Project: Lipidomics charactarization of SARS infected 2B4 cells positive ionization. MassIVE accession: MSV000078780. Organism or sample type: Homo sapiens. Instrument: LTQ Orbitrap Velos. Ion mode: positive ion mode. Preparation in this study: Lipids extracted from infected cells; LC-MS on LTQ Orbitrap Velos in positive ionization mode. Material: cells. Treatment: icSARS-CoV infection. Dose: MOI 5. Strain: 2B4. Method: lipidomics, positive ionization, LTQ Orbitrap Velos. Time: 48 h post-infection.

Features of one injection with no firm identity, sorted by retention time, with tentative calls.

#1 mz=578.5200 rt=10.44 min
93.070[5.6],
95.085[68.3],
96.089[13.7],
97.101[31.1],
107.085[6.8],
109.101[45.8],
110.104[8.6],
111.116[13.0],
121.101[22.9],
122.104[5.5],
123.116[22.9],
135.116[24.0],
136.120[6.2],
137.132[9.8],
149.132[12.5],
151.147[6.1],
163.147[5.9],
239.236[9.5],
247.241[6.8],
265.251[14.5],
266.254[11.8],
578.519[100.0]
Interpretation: Best ion formula, uncertain: C37H69O4+.

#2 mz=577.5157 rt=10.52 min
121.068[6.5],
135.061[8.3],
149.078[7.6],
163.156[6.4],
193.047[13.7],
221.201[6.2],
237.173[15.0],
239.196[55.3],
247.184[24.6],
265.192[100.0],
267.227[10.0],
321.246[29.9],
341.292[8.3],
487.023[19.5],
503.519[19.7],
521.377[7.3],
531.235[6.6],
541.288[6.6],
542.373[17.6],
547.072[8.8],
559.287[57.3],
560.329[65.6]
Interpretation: Composition C37H69O4+; not identified further. This scan alone may not settle the call.

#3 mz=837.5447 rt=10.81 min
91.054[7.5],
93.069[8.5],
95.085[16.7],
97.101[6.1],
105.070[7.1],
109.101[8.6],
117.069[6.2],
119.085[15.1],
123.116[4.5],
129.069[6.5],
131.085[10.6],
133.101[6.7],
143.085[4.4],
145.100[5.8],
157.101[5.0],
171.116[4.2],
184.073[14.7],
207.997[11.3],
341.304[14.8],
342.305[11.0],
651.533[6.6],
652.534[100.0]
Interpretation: Composition C46H79NO10P+; not identified further. What was isolated is the M+1 isotope of that ion.

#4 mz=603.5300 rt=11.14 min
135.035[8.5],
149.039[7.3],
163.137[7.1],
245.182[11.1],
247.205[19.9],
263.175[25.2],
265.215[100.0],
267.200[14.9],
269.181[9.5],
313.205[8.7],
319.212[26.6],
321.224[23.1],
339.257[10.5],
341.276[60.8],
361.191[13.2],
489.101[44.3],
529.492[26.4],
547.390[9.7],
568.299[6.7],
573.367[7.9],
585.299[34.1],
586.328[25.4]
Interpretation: Best ion formula, uncertain: C39H71O4+. This scan alone may not settle the call.

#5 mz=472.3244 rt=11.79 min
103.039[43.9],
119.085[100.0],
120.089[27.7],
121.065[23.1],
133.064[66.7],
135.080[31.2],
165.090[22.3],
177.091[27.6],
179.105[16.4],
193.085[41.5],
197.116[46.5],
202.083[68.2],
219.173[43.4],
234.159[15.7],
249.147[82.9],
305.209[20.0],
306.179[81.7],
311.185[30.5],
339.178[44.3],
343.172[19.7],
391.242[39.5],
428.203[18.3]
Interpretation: Low-mass fragments fit 135.080 C9H11O+, 121.065 C8H9O+, 119.085 C9H11+, 103.039 C4H7O3+. No formula scored well. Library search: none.

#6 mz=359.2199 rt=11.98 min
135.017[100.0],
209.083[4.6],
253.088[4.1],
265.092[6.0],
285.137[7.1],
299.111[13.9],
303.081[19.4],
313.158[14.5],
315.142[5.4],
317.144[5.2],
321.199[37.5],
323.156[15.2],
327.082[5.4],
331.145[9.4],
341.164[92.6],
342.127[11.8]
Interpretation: Composition C22H31O4+; not identified further. This scan alone may not settle the call. Some main peaks are unassigned, so the spectrum may be mixed.

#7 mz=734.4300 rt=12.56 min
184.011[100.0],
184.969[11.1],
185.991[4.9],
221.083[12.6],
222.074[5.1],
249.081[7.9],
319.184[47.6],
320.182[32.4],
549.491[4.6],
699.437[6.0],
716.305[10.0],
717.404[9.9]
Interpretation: Candidate ion formulas, none certain: C40H61N3NaO8+ (85% of fragment height). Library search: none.

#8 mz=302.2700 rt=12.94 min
102.055[34.4] <C4H8NO2+>,
116.070[9.8] <C5H10NO2+>,
120.065[13.7] <C4H10NO3+>,
284.257[1.6] <C17H34NO2+ loss of H2O>,
302.268[100.0] <C17H36NO3+ (precursor)>
Interpretation: Ion C17H36NO3+, likely [M+H]+ of C17H35NO3; structure open.

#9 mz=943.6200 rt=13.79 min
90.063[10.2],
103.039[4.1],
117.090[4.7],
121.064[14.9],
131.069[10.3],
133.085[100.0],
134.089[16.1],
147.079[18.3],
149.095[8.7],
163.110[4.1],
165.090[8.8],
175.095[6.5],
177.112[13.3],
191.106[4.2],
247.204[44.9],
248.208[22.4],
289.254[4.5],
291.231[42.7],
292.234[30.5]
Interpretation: Low-mass fragments fit 133.085 C6H13O3+, 131.069 C6H11O3+, 121.064 C8H9O+. Commonly read as 133.085 (polyethylene glycol unit), though other structures fit. No formula scored well. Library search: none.

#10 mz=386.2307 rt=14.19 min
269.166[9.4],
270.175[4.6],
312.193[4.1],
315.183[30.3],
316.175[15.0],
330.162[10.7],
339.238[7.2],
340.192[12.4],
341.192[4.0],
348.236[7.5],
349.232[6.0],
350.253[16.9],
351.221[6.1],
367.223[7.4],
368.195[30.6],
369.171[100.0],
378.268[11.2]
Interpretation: Best ion formula, uncertain: C23H32NO4+. This scan alone may not settle the call. Some main peaks are unassigned, so the spectrum may be mixed.

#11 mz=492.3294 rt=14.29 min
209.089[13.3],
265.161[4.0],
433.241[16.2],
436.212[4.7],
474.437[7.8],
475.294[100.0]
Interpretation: Composition C28H46NO6+; not identified further. This scan alone may not settle the call.

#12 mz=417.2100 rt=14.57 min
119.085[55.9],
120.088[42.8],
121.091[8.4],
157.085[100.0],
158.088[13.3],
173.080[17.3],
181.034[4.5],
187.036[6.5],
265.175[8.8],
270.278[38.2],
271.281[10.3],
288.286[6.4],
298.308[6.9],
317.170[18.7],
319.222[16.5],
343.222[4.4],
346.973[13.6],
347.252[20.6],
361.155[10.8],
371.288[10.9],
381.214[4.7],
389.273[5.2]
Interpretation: Low-mass fragments fit 157.085 C8H13O3+, 119.085 C9H11+. No formula scored well. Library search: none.

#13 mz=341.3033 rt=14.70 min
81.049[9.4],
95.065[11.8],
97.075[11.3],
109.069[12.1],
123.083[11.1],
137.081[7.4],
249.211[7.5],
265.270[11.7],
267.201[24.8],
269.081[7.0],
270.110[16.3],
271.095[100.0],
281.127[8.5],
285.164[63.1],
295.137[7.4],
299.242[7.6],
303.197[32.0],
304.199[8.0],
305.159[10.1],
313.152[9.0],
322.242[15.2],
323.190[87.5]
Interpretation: Composition C21H41O3+; not identified further. This scan alone may not settle the call. Some main peaks are unassigned, so the spectrum may be mixed.

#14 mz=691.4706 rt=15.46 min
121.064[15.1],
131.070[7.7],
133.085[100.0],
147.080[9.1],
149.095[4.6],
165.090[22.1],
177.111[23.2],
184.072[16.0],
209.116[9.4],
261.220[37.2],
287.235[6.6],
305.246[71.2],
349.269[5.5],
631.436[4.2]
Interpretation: Low-mass fragments fit 133.085 C6H13O3+, 131.070 C6H11O3+, 121.064 C8H9O+. Commonly read as 133.085 (polyethylene glycol unit), though other structures fit. Candidate ion formulas, none certain: C35H67N2O11+ (94% of fragment height). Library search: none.

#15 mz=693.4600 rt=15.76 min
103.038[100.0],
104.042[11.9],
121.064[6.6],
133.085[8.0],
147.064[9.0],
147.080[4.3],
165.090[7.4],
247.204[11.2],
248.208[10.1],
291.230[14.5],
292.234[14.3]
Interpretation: Low-mass fragments fit 133.085 C6H13O3+, 121.064 C8H9O+, 103.038 C4H7O3+. No formula scored well. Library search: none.

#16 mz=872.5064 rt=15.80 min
194.957[11.5],
235.077[6.6],
239.035[10.8],
247.137[12.3],
255.162[7.7],
279.087[6.1],
283.029[63.4] <C8H11O11+>,
289.266[6.0],
291.190[66.6],
299.131[7.3],
317.289[10.1],
327.078[20.1],
335.223[30.2] <C23H29NO+•>,
343.207[6.8],
371.116[9.3] <C13H23O12+>,
415.093[10.0] <C28H15O4+>,
459.165[7.3],
503.295[7.7],
546.257[9.6],
687.622[5.7],
729.360[16.8],
855.508[100.0] <C48H73NO12+•>
Interpretation: Best ion formula, uncertain: C48H74NO13+. This scan alone may not settle the call.

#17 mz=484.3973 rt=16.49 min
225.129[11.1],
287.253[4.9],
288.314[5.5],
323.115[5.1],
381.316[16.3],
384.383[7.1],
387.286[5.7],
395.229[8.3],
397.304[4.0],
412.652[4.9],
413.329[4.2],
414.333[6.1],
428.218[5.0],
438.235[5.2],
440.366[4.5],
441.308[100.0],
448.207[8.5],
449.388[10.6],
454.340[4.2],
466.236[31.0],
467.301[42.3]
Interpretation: Best ion formula, uncertain: C28H54NO5+. This scan alone may not settle the call. Some main peaks are unassigned, so the spectrum may be mixed.

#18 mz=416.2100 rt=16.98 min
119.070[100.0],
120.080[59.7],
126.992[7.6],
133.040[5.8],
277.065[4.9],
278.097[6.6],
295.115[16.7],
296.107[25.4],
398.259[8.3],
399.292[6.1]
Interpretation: Low-mass fragments fit 120.080 C8H10N+, 119.070 C5H11O3+. Commonly read as 120.080 (phenylalanine immonium), though other structures fit. No formula scored well. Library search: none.

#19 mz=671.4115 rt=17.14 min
209.116[19.4] <C12H17O3+>,
219.173[100.0] <C15H23O+>,
221.116[4.5] <C13H17O3+>,
237.111[93.7] <C13H17O4+>,
293.173[25.6] <C17H25O4+>,
303.227[4.0],
323.183[23.7] <C18H27O5+>,
379.246[34.9] <C22H35O5+>,
411.236[6.7] <C22H35O7+>,
453.246[9.5] <C24H37O8+>,
559.287[14.4] <C31H43O9+>,
615.349[52.8] <C35H51O9+ loss of C4H8>,
633.336[19.5],
635.344[5.2],
654.901[22.8],
655.900[12.8],
671.411[93.5] <C39H59O9+ (precursor)>
Interpretation: Best ion formula, uncertain: C39H59O9+.
Candidates for C39H58O9 [M+H]+, with the chance of each: CC(C)(C)c1cc(CCC(=O)OCC(CO)(CO)COC(=O)C(=O)Cc2cc(C(C)(C)C)c(O)c(C(C)(C)C)c2)cc(C(C)(C)C)c1O (in silico) 0.13 | not listed 0.87

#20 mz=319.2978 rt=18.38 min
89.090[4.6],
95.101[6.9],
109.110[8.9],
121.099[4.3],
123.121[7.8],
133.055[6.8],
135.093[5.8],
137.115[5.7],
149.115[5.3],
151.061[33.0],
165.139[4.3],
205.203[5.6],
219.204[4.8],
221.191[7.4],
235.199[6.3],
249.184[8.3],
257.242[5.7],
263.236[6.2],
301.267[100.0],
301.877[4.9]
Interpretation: Composition C22H39O+; not identified further. This scan alone may not settle the call. Some main peaks are unassigned, so the spectrum may be mixed.

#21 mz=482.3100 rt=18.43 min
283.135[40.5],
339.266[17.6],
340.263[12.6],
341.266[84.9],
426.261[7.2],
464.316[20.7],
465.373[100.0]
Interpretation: Best ion formula, uncertain: C26H44NO7+. Some main peaks are unassigned, so the spectrum may be mixed.

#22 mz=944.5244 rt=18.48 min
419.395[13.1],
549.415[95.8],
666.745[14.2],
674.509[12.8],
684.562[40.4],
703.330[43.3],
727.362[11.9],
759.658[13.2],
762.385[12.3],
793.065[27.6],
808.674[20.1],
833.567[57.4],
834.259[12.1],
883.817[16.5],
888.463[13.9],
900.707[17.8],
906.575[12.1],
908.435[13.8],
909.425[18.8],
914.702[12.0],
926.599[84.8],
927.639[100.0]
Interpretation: Losses from the precursor: C4H8 to 888.463. No formula scored well. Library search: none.
